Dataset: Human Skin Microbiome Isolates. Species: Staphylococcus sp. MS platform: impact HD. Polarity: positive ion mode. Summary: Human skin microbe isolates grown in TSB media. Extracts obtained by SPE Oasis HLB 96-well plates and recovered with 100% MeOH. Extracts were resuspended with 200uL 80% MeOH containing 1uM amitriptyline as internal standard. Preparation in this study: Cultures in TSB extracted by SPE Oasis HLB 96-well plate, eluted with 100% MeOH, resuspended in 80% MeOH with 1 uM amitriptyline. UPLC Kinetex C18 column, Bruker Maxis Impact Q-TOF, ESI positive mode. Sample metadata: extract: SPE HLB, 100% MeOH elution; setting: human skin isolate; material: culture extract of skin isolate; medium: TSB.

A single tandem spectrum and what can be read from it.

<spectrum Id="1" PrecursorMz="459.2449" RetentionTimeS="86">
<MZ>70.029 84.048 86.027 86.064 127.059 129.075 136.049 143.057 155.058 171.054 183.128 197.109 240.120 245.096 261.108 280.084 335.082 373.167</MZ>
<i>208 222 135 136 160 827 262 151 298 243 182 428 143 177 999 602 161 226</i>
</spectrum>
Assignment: No confident formula. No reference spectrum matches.
